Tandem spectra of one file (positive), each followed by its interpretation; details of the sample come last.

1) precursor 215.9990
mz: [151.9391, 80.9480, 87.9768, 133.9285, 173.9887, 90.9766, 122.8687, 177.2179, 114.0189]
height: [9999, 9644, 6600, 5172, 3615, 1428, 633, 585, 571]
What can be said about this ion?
Reads as inorganic or metal-containing ion. Observed at 8.9 min.

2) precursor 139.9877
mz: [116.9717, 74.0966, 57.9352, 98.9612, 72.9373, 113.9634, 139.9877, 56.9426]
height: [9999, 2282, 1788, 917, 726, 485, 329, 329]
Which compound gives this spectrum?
Reads as inorganic or metal-containing ion. Observed at 9.0 min.

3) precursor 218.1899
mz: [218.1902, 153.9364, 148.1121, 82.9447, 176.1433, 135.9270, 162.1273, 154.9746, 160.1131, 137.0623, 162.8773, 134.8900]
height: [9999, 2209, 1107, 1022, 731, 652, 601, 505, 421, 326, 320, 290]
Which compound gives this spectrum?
Reads as inorganic or metal-containing ion. A better scan would help confirm this. Observed at 8.8 min.

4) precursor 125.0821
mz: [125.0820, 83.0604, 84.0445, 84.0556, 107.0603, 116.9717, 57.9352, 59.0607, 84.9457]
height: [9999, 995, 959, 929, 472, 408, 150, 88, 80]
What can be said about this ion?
By mass alone: 84.0556 C3H6N3+, 84.0445 C4H6NO+, 83.0604 C4H7N2+, 59.0607 C2H7N2+. Often a marker: 84.0445 (glutamate or glutamine fragment); isomers are possible. Formula: undetermined. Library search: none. Observed at 8.9 min.

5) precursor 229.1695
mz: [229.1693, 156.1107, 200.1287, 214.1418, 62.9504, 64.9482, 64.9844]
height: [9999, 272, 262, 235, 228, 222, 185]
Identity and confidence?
Tentative composition C15H21N2+. A better scan would help confirm this. Observed at 8.7 min.

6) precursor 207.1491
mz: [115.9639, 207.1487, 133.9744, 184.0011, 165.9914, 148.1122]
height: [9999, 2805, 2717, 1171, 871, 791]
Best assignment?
Tentative composition C12H19N2O+. Another ion of the same compound would help confirm this. Some main peaks are unassigned, so the spectrum may be mixed. Observed at 9.1 min.

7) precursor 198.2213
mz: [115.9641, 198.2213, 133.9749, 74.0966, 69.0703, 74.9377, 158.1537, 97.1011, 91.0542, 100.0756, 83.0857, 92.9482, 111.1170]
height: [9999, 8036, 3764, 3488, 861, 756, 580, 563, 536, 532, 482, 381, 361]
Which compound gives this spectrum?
Ion C13H28N+, likely [M+H]+ of C13H27N; structure open. Observed at 8.6 min.

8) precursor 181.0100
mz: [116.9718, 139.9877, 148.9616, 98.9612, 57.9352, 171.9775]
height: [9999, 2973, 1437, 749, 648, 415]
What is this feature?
Reads as inorganic or metal-containing ion. Observed at 9.0 min.

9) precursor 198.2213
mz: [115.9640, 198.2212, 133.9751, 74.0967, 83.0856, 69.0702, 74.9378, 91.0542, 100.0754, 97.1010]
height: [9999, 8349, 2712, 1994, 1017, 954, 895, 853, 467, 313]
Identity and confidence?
Ion C13H28N+, likely [M+H]+ of C13H27N; structure open. Observed at 9.0 min.

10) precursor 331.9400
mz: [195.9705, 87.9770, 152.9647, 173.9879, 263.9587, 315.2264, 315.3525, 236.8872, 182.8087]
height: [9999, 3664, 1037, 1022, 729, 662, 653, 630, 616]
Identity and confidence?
Reads as inorganic or metal-containing ion. Observed at 8.9 min.

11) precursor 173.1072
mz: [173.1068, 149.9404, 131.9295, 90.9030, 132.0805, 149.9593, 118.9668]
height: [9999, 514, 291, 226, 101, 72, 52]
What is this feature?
Reads as inorganic or metal-containing ion. Observed at 8.8 min.

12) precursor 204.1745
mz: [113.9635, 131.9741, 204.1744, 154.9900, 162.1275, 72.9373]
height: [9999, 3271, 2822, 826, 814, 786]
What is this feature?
Tentative composition C14H22N+. May be an in-source fragment. Some main peaks are unassigned, so the spectrum may be mixed. Observed at 9.0 min.

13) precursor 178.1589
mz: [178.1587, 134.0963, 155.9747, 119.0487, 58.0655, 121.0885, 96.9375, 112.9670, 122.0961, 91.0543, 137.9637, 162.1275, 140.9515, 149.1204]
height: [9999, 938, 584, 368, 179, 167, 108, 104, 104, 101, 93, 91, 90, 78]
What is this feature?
Tentative composition C12H20N+. Observed at 8.9 min.
Fragment ions: 58.0655 C3H8N+ | 91.0543 C7H7+ | 121.0885 C8H11N+• | 122.0961 C8H12N+ | 134.0963 C9H12N+ | 162.1275 C11H16N+ | 178.1587 C12H20N+ precursor

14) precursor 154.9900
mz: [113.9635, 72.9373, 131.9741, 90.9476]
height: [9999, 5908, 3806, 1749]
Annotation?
Reads as inorganic or metal-containing ion. Observed at 8.8 min.

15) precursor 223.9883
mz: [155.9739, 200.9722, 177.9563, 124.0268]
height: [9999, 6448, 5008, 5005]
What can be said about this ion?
Reads as inorganic or metal-containing ion. Observed at 9.1 min.

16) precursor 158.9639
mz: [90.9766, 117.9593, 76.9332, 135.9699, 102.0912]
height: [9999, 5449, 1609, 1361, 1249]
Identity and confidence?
Reads as inorganic or metal-containing ion. Observed at 8.9 min.

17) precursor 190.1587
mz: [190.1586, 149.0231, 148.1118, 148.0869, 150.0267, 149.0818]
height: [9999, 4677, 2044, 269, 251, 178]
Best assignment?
The ion is C13H20N+. Observed at 8.6 min.

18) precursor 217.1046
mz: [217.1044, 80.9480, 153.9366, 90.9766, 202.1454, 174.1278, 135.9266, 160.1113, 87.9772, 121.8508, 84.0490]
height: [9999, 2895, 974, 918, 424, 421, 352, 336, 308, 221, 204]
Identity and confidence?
Reads as inorganic or metal-containing ion. Observed at 9.1 min.

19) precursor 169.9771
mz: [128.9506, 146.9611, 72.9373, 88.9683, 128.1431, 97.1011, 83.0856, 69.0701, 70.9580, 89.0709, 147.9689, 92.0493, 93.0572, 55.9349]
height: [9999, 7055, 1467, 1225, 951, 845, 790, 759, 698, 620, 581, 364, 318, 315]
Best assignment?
Reads as inorganic or metal-containing ion. Observed at 8.6 min.

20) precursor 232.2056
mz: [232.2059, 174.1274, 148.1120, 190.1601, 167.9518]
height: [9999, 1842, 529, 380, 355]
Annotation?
Ion C16H26N+, likely [M+H]+ of C16H25N; structure open. Observed at 9.0 min.
Fragment ions: 148.1120 C10H14N+ | 174.1274 C12H16N+ | 232.2059 C16H26N+ precursor

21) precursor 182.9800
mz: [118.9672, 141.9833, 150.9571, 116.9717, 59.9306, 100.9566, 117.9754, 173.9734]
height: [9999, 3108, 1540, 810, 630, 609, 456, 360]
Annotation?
Reads as inorganic or metal-containing ion. Observed at 8.8 min.

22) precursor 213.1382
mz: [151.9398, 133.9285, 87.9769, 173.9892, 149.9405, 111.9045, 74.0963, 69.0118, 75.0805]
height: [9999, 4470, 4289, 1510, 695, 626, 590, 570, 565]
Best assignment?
Reads as inorganic or metal-containing ion. Observed at 8.8 min.

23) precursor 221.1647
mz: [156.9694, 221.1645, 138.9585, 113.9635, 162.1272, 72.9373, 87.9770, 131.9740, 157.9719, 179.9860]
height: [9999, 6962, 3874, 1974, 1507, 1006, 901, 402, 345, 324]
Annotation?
Reads as inorganic or metal-containing ion. Observed at 9.0 min.

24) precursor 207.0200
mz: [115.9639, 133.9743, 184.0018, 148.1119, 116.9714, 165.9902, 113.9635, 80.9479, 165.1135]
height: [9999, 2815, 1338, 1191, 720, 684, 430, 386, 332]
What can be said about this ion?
Reads as inorganic or metal-containing ion. A better scan would help confirm this. Observed at 8.8 min.

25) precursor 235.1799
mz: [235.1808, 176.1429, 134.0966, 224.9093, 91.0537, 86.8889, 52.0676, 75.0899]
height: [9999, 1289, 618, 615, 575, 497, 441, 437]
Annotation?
Tentative composition C14H23N2O+. Observed at 9.1 min.
Ranked candidates for C14H22N2O [M+H]+: 0.09 3-(4-phenylbutylamino)butanamide, CC(CC(N)=O)NCCCCc1ccccc1 | 0.05 3-(1-phenylbutan-2-ylamino)butanamide, CCC(Cc1ccccc1)NC(C)CC(N)=O | 0.86 not listed
Fragment ions: 91.0537 C7H7+ | 134.0966 C9H12N+ | 176.1429 C12H18N+ | 235.1808 C14H23N2O+ precursor

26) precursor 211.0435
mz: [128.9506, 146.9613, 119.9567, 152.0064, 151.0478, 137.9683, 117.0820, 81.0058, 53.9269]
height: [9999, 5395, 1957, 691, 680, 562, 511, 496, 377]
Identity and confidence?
Reads as inorganic or metal-containing ion. Observed at 9.1 min.

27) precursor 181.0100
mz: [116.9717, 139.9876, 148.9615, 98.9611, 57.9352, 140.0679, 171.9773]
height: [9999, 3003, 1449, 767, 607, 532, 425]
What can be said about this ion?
Reads as inorganic or metal-containing ion. Observed at 8.6 min.

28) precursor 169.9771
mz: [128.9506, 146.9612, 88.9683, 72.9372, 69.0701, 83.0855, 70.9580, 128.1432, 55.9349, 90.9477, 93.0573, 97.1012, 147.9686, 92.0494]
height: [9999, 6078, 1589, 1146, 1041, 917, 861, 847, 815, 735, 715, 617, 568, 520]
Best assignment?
Reads as inorganic or metal-containing ion. Observed at 9.0 min.

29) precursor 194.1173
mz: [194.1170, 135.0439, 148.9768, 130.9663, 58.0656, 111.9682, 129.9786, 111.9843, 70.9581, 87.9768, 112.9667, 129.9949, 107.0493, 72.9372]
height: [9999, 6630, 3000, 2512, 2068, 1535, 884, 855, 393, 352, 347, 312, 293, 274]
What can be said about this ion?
Ion C11H16NO2+, likely [M]+ of C11H16NO2; structure open. Observed at 9.1 min.

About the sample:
Organism: Rattus
MS platform: Q Exactive
Study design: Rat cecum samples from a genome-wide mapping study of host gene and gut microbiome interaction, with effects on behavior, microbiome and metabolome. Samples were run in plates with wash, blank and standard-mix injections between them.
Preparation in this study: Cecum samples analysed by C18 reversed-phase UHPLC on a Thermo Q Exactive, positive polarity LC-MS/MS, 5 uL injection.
Material: cecum
Method: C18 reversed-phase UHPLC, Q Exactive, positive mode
Dataset: SEED - Rat Cecum
